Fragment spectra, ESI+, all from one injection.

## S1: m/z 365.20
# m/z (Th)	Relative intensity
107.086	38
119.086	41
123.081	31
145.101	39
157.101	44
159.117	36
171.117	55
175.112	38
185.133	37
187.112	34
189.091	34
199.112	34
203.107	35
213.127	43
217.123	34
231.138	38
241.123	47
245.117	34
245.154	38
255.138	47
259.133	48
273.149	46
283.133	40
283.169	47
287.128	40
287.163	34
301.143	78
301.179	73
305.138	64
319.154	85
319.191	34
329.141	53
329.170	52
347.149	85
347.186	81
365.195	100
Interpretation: Reads as calcium adduct ion (CaC16H36NO3Cl+). Confidence 0.65. Observed at 6.6 min.

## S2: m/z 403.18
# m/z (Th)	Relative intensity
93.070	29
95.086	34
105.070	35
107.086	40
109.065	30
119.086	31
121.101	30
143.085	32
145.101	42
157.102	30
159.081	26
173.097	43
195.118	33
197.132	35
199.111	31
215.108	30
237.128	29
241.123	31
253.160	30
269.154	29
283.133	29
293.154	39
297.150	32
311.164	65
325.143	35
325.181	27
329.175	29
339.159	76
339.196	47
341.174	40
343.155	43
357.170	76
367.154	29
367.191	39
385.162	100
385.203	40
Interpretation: Reads as calcium adduct ion (CaC18H34NO4Cl+). Confidence 0.50. Observed at 6.7 min.

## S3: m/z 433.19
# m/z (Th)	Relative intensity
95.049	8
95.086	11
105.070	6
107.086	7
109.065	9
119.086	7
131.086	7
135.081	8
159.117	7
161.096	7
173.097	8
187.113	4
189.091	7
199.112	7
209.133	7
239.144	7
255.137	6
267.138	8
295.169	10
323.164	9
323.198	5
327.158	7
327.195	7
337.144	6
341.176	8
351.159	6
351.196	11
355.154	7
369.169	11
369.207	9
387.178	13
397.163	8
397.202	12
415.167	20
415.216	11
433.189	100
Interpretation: By mass alone: 159.117 C12H15+, 135.081 C9H11O+, 131.086 C10H11+, 119.086 C9H11+, 109.065 C7H9O+, 107.086 C8H11+, 105.070 C8H9+, 95.086 C7H11+. Observed at 6.8 min.

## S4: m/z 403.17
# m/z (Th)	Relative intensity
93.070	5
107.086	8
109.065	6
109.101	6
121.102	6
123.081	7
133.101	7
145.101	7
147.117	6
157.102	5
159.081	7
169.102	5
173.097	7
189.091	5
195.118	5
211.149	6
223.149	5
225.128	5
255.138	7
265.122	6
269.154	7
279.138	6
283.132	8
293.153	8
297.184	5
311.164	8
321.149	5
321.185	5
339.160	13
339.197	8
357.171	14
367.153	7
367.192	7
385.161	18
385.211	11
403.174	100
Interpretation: Reads as calcium adduct ion (CaC17H33NO5S+). Confidence 0.62. Observed at 6.9 min.

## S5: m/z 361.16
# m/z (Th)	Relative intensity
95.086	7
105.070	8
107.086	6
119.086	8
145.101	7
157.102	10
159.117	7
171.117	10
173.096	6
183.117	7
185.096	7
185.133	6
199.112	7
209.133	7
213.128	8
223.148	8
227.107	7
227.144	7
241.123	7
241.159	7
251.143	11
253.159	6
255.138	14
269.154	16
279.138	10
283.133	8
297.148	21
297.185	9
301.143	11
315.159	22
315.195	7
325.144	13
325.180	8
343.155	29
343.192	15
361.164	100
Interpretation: By mass alone: 171.117 C13H15+, 159.117 C12H15+, 119.086 C9H11+, 107.086 C8H11+, 105.070 C8H9+, 95.086 C7H11+. Observed at 6.9 min.

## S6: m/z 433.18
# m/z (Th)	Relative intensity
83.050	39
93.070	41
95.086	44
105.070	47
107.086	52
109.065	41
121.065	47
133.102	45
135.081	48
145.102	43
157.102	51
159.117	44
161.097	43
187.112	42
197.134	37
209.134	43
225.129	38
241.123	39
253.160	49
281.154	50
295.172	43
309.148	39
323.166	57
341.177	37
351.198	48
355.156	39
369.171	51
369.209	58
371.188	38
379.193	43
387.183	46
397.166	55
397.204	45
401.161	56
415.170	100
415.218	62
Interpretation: By mass alone: 159.117 C12H15+, 135.081 C9H11O+, 133.102 C10H13+, 121.065 C8H9O+, 109.065 C7H9O+, 107.086 C8H11+, 105.070 C8H9+, 95.086 C7H11+, 93.070 C7H9+, 83.050 C5H7O+. Observed at 7.0 min.

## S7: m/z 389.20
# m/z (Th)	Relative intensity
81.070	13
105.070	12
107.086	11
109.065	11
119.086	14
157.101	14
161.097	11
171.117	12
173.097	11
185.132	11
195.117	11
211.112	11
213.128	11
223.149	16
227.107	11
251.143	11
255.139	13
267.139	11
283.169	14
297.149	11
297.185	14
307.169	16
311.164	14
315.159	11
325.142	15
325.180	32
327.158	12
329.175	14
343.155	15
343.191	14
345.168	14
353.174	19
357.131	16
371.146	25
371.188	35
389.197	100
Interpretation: Likely metal adduct ion. Confidence 0.61. Observed at 7.0 min.

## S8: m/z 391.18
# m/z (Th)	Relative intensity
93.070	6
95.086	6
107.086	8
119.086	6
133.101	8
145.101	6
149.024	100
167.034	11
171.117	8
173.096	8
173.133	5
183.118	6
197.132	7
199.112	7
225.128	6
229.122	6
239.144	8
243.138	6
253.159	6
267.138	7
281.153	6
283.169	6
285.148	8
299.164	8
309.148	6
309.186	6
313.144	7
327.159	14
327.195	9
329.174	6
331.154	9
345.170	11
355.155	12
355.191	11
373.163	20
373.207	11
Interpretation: By mass alone: 173.133 C13H17+, 171.117 C13H15+, 133.101 C10H13+, 119.086 C9H11+, 107.086 C8H11+, 95.086 C7H11+, 93.070 C7H9+. Observed at 7.0 min.

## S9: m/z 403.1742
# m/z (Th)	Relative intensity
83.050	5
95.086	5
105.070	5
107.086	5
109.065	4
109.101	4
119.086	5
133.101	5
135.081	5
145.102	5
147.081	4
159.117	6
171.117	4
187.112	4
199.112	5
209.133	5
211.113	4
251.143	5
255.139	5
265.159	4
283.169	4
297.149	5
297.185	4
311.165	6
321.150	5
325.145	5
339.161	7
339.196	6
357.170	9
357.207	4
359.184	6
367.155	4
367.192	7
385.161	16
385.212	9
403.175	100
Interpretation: By mass alone: 171.117 C13H15+, 159.117 C12H15+, 135.081 C9H11O+, 133.101 C10H13+, 119.086 C9H11+, 109.101 C8H13+, 109.065 C7H9O+, 107.086 C8H11+, 105.070 C8H9+, 95.086 C7H11+, 83.050 C5H7O+. Observed at 7.0 min.

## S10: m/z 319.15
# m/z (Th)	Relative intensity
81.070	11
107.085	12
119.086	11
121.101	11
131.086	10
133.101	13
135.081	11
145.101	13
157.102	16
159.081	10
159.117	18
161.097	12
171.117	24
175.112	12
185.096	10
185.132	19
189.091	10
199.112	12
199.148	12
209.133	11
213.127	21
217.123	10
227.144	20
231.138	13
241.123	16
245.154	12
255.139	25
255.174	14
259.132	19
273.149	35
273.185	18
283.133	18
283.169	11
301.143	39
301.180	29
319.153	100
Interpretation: By mass alone: 133.101 C10H13+, 131.086 C10H11+, 121.101 C9H13+, 119.086 C9H11+, 107.085 C8H11+, 81.070 C6H9+. Observed at 7.0 min.

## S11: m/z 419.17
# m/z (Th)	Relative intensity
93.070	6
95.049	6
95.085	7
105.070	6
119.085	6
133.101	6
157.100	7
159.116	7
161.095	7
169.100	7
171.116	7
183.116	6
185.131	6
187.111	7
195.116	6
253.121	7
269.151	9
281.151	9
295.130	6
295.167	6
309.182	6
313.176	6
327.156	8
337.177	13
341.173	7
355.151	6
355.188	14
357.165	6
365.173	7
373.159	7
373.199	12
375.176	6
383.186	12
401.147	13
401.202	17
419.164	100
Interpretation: By mass alone: 159.116 C12H15+, 133.101 C10H13+, 119.085 C9H11+, 105.070 C8H9+, 95.085 C7H11+, 93.070 C7H9+. Observed at 7.1 min.

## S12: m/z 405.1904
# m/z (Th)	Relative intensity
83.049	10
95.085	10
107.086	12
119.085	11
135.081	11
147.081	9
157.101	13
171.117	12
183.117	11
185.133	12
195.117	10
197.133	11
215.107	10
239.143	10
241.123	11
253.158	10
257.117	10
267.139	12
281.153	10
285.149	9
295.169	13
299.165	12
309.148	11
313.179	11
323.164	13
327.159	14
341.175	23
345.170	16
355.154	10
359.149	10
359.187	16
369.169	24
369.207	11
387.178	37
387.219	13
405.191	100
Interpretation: By mass alone: 171.117 C13H15+, 119.085 C9H11+, 107.086 C8H11+, 95.085 C7H11+, 83.049 C5H7O+. Observed at 7.1 min.

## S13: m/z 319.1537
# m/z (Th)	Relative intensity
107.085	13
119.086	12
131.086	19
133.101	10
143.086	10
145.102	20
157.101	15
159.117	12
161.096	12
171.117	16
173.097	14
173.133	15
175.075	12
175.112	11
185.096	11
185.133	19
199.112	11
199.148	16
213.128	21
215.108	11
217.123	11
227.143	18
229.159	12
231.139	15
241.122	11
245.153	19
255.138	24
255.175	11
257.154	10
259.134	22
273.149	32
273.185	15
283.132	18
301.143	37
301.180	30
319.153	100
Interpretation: By mass alone: 173.133 C13H17+, 171.117 C13H15+, 159.117 C12H15+, 143.086 C11H11+, 133.101 C10H13+, 131.086 C10H11+, 119.086 C9H11+, 107.085 C8H11+. Observed at 7.1 min.

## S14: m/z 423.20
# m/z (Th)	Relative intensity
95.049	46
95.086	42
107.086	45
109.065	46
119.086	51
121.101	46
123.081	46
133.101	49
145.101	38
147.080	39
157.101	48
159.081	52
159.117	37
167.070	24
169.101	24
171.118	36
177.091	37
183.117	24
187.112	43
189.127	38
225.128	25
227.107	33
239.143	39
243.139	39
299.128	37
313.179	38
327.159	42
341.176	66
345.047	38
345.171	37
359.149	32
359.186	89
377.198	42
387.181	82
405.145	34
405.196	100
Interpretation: By mass alone: 171.118 C13H15+, 169.101 C13H13+, 159.117 C12H15+, 133.101 C10H13+, 121.101 C9H13+, 119.086 C9H11+, 107.086 C8H11+, 95.086 C7H11+. Observed at 7.2 min.

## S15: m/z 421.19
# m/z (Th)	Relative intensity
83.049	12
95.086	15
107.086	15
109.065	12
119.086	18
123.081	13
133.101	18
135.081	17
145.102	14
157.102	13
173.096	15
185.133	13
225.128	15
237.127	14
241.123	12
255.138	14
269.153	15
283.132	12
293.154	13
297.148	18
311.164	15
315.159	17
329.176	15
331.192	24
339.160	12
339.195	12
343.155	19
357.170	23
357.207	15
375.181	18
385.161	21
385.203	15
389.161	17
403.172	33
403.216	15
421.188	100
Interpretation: By mass alone: 133.101 C10H13+, 123.081 C8H11O+, 119.086 C9H11+, 107.086 C8H11+, 95.086 C7H11+, 83.049 C5H7O+. Observed at 7.2 min.

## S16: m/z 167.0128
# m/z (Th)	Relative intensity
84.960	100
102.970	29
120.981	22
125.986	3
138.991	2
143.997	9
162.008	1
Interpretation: Likely inorganic or metal-containing ion. Confidence 0.80. Observed at 7.2 min.

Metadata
Source given for the study: environmental samples
Acquired on: Q Exactive
Material: seawater dissolved organic matter
Extract: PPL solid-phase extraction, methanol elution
Latitude and longitude as deposited: 34.85 N, 121.47 W
Method: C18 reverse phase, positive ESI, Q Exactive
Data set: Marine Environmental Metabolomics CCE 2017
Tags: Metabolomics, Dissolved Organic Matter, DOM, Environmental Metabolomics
